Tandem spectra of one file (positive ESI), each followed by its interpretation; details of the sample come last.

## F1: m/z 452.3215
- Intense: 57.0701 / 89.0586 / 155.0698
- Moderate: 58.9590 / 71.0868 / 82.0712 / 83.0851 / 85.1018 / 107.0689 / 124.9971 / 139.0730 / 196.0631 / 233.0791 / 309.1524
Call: Tentatively Bis[2-(2-butoxyethoxy)ethyl] hexandioate, CCCCOCCOCCOC(=O)CCCCC(=O)OCCOCCOCCCC (C22H42O8, [M+NH4]+). Observed at 9.5 min.

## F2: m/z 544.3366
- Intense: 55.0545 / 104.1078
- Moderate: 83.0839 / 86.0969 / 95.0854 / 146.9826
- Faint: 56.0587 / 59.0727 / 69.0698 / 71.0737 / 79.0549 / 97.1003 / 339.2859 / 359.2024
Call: Likely the lipid LPC 18:1 (C26H52NO7P, [M+Na]+). Estimated probability 0.74. Observed at 9.5 min.
Fragment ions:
- 55.0545 C4H7+
- 69.0698 C5H9+
- 79.0549 C6H7+
- 86.0969 C5H12N+
- 95.0854 C7H11+
- 97.1003 C7H13+
- 104.1078 C5H14NO+
- 146.9826 C2H5NaO4P+
- 339.2859 C19H40NaO3+

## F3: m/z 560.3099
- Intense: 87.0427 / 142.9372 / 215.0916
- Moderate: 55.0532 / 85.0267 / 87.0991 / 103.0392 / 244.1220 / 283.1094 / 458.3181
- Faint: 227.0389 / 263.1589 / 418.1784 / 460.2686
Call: Tentative composition C26H52KNO7P+. A better scan would help confirm this. Observed at 9.5 min.

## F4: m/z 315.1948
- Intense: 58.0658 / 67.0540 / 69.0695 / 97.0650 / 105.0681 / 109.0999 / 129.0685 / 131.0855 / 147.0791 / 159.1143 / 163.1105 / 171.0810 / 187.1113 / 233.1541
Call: C20H27O3+; most likely C20H26O3 as [M+H]+. No structure assigned. Observed at 9.6 min.

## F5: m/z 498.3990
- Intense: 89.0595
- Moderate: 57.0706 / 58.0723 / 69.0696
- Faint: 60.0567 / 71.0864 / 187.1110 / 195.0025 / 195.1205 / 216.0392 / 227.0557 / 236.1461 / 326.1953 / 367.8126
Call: Tentatively CCCCCCCCCCCOCCOCCOCCOCCOCCOCCOCCO or a related isomer (C25H52O8, [M+NH4]+). Class: Organooxygen compounds. Estimated probability 0.51. Observed at 9.5 min.
Chance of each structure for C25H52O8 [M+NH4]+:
- 0.35 CCCCCCCCCCCOCCOCCOCCOCCOCCOCCOCCO
- 0.04 CCCCCCCCOCCOCCOCCOCCOCCOCCOCCOC(C)C
- 0.61 not listed
Fragment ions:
- 57.0706 C4H9+
- 69.0696 C5H9+
- 71.0864 C5H11+
- 89.0595 C4H9O2+
- 187.1110 C13H15O+

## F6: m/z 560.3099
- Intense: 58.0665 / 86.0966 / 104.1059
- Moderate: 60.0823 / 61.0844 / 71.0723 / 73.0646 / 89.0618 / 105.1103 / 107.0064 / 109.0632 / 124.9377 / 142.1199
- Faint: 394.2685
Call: Likely the lipid LPC 18:1 (C26H52NO7P, [M+K]+). A better scan would help confirm this. Estimated probability 0.83. Observed at 9.5 min.
Fragment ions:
- 73.0646 C4H9O+
- 86.0966 C5H12N+
- 104.1059 C5H14NO+

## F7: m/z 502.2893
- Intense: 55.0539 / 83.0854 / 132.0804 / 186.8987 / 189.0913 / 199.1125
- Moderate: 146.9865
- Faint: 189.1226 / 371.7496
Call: Composition C23H46NNaO7P+; not identified further. Class: Glycerophospholipids. A better scan would help confirm this. Estimated probability 0.92. Observed at 9.4 min.
Fragment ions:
- 55.0539 C4H7+
- 83.0854 C6H11+
- 132.0804 C9H10N+
- 189.0913 C12H13O2+

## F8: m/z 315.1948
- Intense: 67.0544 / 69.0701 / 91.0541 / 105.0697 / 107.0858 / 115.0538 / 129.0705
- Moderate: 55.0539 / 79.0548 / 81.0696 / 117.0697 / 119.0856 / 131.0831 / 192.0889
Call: C20H27O3+; most likely C20H26O3 as [M+H]+. No structure assigned. Estimated probability 0.83. Observed at 9.3 min.
Fragment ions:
- 55.0539 C4H7+
- 67.0544 C5H7+
- 69.0701 C5H9+
- 79.0548 C6H7+
- 81.0696 C6H9+
- 91.0541 C7H7+
- 105.0697 C8H9+
- 107.0858 C8H11+
- 115.0538 C9H7+
- 117.0697 C9H9+
- 119.0856 C9H11+
- 129.0705 C10H9+

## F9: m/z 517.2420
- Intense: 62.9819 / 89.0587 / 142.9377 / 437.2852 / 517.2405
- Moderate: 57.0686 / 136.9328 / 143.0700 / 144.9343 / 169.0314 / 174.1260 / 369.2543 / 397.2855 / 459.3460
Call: Precursor loses SO3 to 437.2852. Small ions: 143.0700 C7H11O3+. Observed at 9.5 min.

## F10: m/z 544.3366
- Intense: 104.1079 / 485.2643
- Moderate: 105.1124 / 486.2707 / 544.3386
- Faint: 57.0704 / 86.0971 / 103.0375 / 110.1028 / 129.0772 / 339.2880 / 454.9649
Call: Tentatively the lipid LPC 18:1 (C26H52NO7P, [M+Na]+). A better scan would help confirm this. Estimated probability 0.54. Observed at 9.5 min.
Fragment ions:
- 86.0971 C5H12N+
- 104.1079 C5H14NO+
- 339.2880 C21H39O3+
- 485.2643 C23H43NaO7P+ (loss of C3H9N)
- 544.3386 C26H52NNaO7P+ (precursor)

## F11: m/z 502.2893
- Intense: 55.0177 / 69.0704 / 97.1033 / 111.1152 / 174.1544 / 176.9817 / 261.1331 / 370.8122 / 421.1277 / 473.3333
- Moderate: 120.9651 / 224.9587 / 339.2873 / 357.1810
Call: Composition C23H46NNaO7P+; not identified further. A better scan would help confirm this. Observed at 9.4 min.

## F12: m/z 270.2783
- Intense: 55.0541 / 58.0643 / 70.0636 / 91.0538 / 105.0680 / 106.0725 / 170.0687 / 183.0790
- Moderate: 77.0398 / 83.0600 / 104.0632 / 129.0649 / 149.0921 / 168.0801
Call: Composition C17H36NO+; not identified further. A better scan would help confirm this. Observed at 9.3 min.

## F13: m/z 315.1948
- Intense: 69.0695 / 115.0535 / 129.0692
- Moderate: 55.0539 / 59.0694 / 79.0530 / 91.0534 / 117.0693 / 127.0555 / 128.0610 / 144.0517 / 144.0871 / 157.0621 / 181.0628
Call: Composition C20H27O3+; not identified further. Observed at 9.6 min.

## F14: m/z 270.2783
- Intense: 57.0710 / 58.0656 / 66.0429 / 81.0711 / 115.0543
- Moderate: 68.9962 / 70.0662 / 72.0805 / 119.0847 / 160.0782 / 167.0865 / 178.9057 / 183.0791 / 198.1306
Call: Composition C17H36NO+; not identified further. A better scan would help confirm this. Observed at 9.4 min.

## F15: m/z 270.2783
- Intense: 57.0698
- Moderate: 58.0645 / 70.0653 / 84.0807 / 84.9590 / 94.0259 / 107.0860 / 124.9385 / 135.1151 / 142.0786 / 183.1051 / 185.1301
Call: Composition C17H36NO+; not identified further. A better scan would help confirm this. Estimated probability 0.92. Observed at 9.4 min.
Fragment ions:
- 57.0698 C4H9+
- 58.0645 C3H8N+
- 70.0653 C4H8N+
- 84.0807 C5H10N+
- 107.0860 C8H11+

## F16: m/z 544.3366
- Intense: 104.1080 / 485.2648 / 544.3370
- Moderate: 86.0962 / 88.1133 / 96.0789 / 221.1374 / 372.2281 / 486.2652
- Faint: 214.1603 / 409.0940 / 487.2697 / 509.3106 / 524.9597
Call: Composition C26H52NNaO7P+; not identified further. A better scan would help confirm this. Observed at 9.6 min.

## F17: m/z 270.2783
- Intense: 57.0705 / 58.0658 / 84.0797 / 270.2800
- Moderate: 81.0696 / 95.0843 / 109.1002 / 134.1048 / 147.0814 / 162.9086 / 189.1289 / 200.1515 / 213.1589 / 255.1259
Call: Composition C17H36NO+; not identified further. A better scan would help confirm this. Estimated probability 0.98. Observed at 9.4 min.
Fragment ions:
- 57.0705 C4H9+
- 58.0658 C3H8N+
- 81.0696 C6H9+
- 84.0797 C5H10N+
- 109.1002 C8H13+
- 270.2800 C17H36NO+ (precursor)

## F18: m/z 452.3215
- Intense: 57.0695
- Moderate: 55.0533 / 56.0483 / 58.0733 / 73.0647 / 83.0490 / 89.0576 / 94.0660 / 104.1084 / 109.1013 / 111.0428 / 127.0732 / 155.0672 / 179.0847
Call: Tentatively Bis[2-(2-butoxyethoxy)ethyl] hexandioate, CCCCOCCOCCOC(=O)CCCCC(=O)OCCOCCOCCCC (C22H42O8, [M+NH4]+). Estimated probability 0.57. Observed at 9.5 min.
Chance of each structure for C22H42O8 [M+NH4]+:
- 0.57 Bis[2-(2-butoxyethoxy)ethyl] hexandioate, CCCCOCCOCCOC(=O)CCCCC(=O)OCCOCCOCCCC
- 0.13 CCCCCCCCCCCC(=O)OCC(O)C1OCC(OCCO)C1OCCO
- 0.30 not listed
Fragment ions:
- 55.0533 C4H7+
- 57.0695 C4H9+
- 73.0647 C4H9O+
- 83.0490 C5H7O+
- 109.1013 C8H13+
- 179.0847 C14H11+

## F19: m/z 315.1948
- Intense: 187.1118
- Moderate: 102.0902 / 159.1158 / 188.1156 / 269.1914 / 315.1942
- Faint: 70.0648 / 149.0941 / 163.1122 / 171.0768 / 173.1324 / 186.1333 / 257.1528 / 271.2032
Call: Tentatively CC(C)c1ccc2c(c1)C(=O)CC1C(C)(C(=O)O)CCCC21C or a related isomer (C20H26O3, [M+H]+). Estimated probability 0.57. Observed at 9.5 min.
Chance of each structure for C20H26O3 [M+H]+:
- 0.43 CC(C)c1ccc2c(c1)C(=O)CC1C(C)(C(=O)O)CCCC21C
- 0.57 not listed
Fragment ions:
- 159.1158 C12H15+
- 163.1122 C11H15O+
- 173.1324 C13H17+
- 187.1118 C13H15O+
- 257.1528 C17H21O2+ (loss of C3H6O)
- 315.1942 C20H27O3+ (precursor)

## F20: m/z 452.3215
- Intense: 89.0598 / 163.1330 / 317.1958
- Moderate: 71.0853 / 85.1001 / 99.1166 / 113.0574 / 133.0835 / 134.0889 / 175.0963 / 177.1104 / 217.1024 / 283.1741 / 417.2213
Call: Tentatively Bis[2-(2-butoxyethoxy)ethyl] hexandioate, CCCCOCCOCCOC(=O)CCCCC(=O)OCCOCCOCCCC (C22H42O8, [M+NH4]+). A better scan would help confirm this. Estimated probability 0.52. Observed at 9.5 min.
Chance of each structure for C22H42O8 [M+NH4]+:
- 0.52 Bis[2-(2-butoxyethoxy)ethyl] hexandioate, CCCCOCCOCCOC(=O)CCCCC(=O)OCCOCCOCCCC
- 0.04 bis[2-[2-(2-methylpropoxy)ethoxy]ethyl] hexanedioate, CC(C)COCCOCCOC(=O)CCCCC(=O)OCCOCCOCC(C)C
- 0.44 not listed
Fragment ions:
- 71.0853 C5H11+
- 89.0598 C4H9O2+
- 99.1166 C7H15+
- 163.1330 C8H19O3+
- 175.0963 C8H15O4+
- 283.1741 C12H27O7+

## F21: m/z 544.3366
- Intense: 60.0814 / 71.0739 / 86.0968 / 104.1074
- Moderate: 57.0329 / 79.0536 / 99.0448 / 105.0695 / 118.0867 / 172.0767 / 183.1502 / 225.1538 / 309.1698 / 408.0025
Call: Tentatively the lipid LPC 18:1 (C26H52NO7P, [M+Na]+). A better scan would help confirm this. Estimated probability 0.62. Observed at 9.6 min.
Fragment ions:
- 57.0329 C3H5O+
- 60.0814 C3H10N+
- 79.0536 C6H7+
- 86.0968 C5H12N+
- 99.0448 C5H7O2+
- 104.1074 C5H14NO+
- 105.0695 C8H9+
- 118.0867 C5H12NO2+

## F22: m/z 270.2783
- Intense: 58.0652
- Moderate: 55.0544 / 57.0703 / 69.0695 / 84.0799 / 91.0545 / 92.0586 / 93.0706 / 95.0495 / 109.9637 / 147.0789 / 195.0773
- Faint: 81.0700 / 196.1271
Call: Composition C17H36NO+; not identified further. A better scan would help confirm this. Estimated probability 0.92. Observed at 9.3 min.
Fragment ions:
- 55.0544 C4H7+
- 57.0703 C4H9+
- 58.0652 C3H8N+
- 69.0695 C5H9+
- 81.0700 C6H9+
- 84.0799 C5H10N+
- 93.0706 C7H9+

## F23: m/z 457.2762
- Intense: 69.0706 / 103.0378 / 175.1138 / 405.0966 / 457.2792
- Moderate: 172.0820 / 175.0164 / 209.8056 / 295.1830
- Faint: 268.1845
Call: Composition C22H42NaO8+; not identified further. This ion alone may not settle the call. Observed at 9.5 min.

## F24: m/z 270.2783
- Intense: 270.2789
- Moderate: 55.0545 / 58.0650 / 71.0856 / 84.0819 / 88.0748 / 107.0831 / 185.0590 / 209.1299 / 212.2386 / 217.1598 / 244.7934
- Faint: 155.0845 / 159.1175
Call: Composition C17H36NO+; not identified further. A better scan would help confirm this. Observed at 9.4 min.

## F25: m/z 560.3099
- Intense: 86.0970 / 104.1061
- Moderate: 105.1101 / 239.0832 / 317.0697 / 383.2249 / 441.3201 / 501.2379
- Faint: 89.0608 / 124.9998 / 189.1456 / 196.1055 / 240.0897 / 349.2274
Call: Likely the lipid LPC 18:1 (C26H52NO7P, [M+K]+). Estimated probability 0.74. Observed at 9.5 min.
Fragment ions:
- 86.0970 C5H12N+
- 104.1061 C5H14NO+
- 501.2379 C23H43KO7P+ (loss of C3H9N)

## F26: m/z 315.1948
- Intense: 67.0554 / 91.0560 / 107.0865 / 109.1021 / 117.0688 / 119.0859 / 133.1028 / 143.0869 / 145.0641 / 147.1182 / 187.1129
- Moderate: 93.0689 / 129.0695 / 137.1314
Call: Composition C20H27O3+; not identified further. Observed at 9.4 min.

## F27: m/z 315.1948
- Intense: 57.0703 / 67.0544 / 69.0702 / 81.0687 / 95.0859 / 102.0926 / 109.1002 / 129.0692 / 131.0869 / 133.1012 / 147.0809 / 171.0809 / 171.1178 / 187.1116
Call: C20H27O3+; most likely C20H26O3 as [M+H]+. No structure assigned. Estimated probability 0.77. Observed at 9.3 min.
Chance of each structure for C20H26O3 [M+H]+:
- 0.18 CC(C)c1ccc2c(c1)C(=O)CC1C(C)(C(=O)O)CCCC21C
- 0.82 not listed
Fragment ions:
- 57.0703 C4H9+
- 67.0544 C5H7+
- 69.0702 C5H9+
- 95.0859 C7H11+
- 109.1002 C8H13+
- 129.0692 C10H9+
- 133.1012 C10H13+
- 147.0809 C10H11O+
- 171.0809 C12H11O+
- 187.1116 C13H15O+

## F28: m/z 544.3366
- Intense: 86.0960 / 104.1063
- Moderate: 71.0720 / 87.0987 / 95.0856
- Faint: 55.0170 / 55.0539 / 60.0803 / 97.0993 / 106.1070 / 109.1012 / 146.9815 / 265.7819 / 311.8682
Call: Tentatively the lipid LPC 18:1 (C26H52NO7P, [M+Na]+). Estimated probability 0.67. Observed at 9.5 min.
Fragment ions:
- 55.0170 C3H3O+
- 55.0539 C4H7+
- 60.0803 C3H10N+
- 86.0960 C5H12N+
- 95.0856 C7H11+
- 104.1063 C5H14NO+
- 109.1012 C8H13+
- 146.9815 C2H5NaO4P+

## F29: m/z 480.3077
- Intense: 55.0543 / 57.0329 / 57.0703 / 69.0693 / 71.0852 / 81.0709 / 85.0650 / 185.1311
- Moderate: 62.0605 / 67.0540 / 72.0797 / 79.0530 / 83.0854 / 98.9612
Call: C23H47NO7P+; most likely C23H46NO7P as [M+H]+. No structure assigned. Estimated probability 0.74. Observed at 9.4 min.
Fragment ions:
- 55.0543 C4H7+
- 57.0329 C3H5O+
- 57.0703 C4H9+
- 62.0605 C2H8NO+
- 67.0540 C5H7+
- 69.0693 C5H9+
- 71.0852 C5H11+
- 72.0797 C4H10N+
- 83.0854 C6H11+
- 85.0650 C5H9O+

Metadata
Source: Tolypocladium inflatum
Instrument: 6545 Q-TOF LC/MS
Preparation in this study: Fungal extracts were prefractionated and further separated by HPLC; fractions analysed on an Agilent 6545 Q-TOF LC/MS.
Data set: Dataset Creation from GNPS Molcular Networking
